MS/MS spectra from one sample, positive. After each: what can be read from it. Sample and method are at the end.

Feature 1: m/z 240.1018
+++ (> 20 %) at m/z 105.034 [C7H5O+].
++ (5–20 %) at m/z 118.065 [C8H8N+],240.101 [C15H14NO2+ (precursor)].
+ (≤ 5 %) at m/z 95.050.
Best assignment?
C15H14NO2+; most likely C15H13NO2 as [M+H]+. No structure assigned. (p = 0.89). CE 27.5.

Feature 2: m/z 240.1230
+++ (> 20 %) at m/z 85.065 [C5H9O+],110.060 [C6H8NO+],194.118 [C11H16NO2+],240.123 [C12H18NO4+ (precursor)].
++ (5–20 %) at m/z 67.055 [C5H7+],223.060.
+ (≤ 5 %) at m/z 98.975,129.102,194.081 [C10H12NO3+],199.060.
What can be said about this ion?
C12H18NO4+; most likely C12H17NO4 as [M+H]+. No structure assigned. (p = 0.85). CE 27.5.

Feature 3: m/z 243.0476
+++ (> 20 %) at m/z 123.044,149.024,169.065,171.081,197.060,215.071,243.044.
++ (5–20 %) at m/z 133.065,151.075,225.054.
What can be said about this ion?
No confident match or formula. CE 27.5.

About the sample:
Organism listed for the study: Taxus wallichiana var. chinensis
MS platform: Q Exactive
Dataset: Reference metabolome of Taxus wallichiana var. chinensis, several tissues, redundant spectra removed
